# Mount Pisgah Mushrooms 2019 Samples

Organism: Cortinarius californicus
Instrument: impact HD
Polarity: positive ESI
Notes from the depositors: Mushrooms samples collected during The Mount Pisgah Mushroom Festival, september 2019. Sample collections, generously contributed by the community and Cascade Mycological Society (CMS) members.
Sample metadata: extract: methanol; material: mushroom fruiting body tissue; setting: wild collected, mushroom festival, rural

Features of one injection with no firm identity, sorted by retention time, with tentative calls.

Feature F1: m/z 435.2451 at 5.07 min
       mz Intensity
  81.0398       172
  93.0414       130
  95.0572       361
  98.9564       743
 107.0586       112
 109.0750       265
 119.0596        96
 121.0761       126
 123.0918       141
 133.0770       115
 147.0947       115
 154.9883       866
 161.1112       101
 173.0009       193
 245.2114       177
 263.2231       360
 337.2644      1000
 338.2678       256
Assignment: By mass alone: 123.0918 C7H11N2+, 121.0761 C7H9N2+, 119.0596 C7H7N2+.

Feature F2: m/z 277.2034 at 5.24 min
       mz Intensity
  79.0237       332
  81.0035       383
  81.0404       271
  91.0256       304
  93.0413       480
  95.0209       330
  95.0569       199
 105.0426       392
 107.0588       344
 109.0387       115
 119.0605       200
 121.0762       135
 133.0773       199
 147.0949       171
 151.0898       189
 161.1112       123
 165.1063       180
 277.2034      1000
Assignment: By mass alone: 121.0762 C7H9N2+, 119.0605 C7H7N2+.

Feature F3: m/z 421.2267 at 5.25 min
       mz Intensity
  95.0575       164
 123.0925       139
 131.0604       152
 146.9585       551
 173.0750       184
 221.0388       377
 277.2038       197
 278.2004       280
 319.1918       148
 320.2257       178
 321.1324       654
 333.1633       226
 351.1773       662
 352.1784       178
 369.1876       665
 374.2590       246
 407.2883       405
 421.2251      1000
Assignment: By mass alone: 131.0604 C8H7N2+, 123.0925 C7H11N2+.

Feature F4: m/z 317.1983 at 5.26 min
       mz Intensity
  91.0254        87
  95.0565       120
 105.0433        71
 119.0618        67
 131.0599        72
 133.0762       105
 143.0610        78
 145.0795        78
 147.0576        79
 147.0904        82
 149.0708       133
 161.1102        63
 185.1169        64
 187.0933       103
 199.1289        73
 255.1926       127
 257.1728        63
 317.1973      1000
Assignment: By mass alone: 133.0762 C8H9N2+, 131.0599 C8H7N2+.

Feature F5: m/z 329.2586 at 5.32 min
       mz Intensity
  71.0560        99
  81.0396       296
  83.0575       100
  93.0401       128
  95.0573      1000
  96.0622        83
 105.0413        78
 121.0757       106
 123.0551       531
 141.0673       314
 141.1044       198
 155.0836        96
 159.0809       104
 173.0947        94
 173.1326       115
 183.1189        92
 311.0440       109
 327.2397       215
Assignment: Tentative composition C21H33N2O+. This scan alone may not settle the call. Some main peaks are unassigned, so the spectrum may be mixed.

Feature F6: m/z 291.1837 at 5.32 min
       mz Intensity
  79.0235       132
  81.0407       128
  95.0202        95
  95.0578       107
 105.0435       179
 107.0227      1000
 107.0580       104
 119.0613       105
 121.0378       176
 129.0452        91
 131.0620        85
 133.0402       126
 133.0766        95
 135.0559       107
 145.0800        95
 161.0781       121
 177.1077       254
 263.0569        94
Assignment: By mass alone: 129.0452 C8H5N2+.

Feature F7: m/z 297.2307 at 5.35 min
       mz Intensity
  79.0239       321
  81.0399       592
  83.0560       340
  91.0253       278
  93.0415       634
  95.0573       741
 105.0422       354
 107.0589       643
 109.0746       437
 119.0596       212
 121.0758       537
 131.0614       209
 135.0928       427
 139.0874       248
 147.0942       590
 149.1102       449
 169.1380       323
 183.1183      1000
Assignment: By mass alone: 139.0874 C7H11N2O+, 121.0758 C7H9N2+, 119.0596 C7H7N2+.

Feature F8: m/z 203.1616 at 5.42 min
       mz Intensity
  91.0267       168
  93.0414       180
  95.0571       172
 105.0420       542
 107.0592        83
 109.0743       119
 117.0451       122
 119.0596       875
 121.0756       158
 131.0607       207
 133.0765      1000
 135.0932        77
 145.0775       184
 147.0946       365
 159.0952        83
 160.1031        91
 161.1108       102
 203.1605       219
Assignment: Unknown.

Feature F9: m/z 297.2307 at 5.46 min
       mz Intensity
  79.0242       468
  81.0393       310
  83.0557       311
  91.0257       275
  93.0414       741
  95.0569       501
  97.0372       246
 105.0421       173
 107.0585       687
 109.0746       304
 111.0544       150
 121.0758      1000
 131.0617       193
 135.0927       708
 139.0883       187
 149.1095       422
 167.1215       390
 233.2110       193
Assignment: By mass alone: 121.0758 C7H9N2+.

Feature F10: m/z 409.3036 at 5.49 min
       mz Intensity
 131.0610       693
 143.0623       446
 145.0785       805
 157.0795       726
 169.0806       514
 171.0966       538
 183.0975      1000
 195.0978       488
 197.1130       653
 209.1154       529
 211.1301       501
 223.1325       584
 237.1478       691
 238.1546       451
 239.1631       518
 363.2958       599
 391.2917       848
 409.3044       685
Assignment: Losses from the precursor: H2O to 391.2917, CH2O2 to 363.2958.

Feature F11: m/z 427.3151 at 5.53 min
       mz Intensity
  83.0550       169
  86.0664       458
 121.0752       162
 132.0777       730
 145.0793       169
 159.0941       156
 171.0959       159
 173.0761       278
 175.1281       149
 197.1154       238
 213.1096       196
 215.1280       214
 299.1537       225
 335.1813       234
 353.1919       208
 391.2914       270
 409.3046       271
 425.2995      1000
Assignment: Losses from the precursor: H2O to 409.3046, 2 H2O to 391.2914. By mass alone: 121.0752 C7H9N2+.

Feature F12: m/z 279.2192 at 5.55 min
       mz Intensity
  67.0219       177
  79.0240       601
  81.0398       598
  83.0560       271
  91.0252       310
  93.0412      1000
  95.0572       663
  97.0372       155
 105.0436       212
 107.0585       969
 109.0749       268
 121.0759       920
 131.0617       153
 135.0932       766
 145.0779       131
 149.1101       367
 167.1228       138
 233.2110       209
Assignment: By mass alone: 121.0759 C7H9N2+.

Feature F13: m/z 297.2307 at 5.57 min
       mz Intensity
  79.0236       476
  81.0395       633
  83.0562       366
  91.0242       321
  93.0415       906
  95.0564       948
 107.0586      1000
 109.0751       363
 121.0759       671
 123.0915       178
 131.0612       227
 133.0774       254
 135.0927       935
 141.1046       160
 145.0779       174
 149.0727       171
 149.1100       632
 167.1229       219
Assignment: By mass alone: 123.0915 C7H11N2+, 121.0759 C7H9N2+.

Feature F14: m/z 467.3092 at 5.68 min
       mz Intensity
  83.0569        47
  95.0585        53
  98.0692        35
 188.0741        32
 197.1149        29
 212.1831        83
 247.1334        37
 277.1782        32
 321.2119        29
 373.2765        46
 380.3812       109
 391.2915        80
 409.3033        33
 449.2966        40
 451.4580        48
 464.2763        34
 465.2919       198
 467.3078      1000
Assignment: Losses from the precursor: H2O to 449.2966.

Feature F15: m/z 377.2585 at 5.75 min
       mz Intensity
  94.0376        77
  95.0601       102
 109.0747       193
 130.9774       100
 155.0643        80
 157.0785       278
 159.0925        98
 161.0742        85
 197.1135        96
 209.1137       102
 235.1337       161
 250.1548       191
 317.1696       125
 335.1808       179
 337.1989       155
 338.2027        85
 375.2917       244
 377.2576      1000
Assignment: By mass alone: 95.0601 C5H7N2+.

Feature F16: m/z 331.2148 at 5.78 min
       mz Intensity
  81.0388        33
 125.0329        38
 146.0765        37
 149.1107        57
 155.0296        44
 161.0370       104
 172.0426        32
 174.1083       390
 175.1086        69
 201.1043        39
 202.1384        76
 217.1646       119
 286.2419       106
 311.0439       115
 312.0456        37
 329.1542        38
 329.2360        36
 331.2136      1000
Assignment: No annotation.

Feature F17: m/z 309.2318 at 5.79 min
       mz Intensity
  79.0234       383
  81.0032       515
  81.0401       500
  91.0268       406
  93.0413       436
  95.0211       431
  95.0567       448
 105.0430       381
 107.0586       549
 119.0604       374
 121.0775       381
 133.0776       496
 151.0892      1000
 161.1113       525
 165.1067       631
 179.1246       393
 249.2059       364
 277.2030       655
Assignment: By mass alone: 119.0604 C7H7N2+.

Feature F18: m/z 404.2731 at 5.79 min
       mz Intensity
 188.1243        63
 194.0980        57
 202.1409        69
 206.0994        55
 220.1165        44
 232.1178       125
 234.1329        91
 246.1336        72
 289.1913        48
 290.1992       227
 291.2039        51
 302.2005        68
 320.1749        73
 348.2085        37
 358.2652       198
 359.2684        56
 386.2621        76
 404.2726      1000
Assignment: Losses from the precursor: H2O to 386.2621, CH2O2 to 358.2652, C4H8 to 348.2085.

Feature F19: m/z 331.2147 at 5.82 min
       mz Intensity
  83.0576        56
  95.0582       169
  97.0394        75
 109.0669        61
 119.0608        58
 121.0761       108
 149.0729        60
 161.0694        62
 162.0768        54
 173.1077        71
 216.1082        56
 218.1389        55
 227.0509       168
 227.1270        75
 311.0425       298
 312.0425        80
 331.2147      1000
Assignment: By mass alone: 121.0761 C7H9N2+, 119.0608 C7H7N2+, 97.0394 C4H5N2O+.

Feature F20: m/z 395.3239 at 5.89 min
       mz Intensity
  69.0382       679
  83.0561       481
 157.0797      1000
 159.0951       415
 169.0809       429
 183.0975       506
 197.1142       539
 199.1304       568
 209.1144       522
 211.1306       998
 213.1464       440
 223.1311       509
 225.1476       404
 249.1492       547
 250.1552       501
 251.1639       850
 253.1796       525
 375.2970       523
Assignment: Unassigned.

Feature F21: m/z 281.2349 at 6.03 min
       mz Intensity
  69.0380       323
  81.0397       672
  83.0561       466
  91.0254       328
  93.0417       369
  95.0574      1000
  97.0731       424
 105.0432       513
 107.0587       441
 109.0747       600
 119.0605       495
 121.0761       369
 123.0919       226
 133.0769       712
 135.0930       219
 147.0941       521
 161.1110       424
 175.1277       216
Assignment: By mass alone: 123.0919 C7H11N2+, 121.0761 C7H9N2+.

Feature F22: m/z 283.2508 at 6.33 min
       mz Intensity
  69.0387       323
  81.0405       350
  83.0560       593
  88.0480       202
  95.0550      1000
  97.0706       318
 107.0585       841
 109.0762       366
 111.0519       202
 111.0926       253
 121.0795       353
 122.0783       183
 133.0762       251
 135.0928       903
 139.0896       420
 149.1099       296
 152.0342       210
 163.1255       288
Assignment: By mass alone: 109.0762 C6H9N2+.

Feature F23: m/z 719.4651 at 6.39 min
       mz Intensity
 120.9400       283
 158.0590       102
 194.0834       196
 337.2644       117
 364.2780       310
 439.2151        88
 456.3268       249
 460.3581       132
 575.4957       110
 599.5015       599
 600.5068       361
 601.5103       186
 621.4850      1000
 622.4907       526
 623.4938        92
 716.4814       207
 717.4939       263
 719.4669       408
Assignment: A weak lead: PA 36:4, C39H69O8P, [M+Na]+. (p = 0.50).
Peak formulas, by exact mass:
719.4669 precursor
622.4907 C39H67NaO4+•
621.4850 C39H66NaO4+ loss of H3PO4
599.5015 C37H68NaO4+ loss of C2HO4P
364.2780 C26H36O+•

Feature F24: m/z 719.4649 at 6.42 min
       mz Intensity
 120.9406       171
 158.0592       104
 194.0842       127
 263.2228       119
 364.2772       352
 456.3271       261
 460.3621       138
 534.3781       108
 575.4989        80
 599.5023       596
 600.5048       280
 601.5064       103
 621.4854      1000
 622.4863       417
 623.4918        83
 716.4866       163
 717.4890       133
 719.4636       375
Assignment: A weak lead: PA 36:4, C39H69O8P, [M+Na]+. (p = 0.50).
Peak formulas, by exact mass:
719.4636 precursor
621.4854 C39H66NaO4+ loss of H3PO4
599.5023 C37H68NaO4+ loss of C2HO4P
364.2772 C26H36O+•
263.2228 C14H31O4+

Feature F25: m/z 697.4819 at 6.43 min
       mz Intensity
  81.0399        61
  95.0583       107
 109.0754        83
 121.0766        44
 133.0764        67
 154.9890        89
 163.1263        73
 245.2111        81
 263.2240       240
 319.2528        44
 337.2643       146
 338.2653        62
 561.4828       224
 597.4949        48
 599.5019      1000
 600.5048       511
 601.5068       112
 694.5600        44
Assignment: Ion C39H70O8P+, likely [M+H]+ of C39H69O8P; structure open.
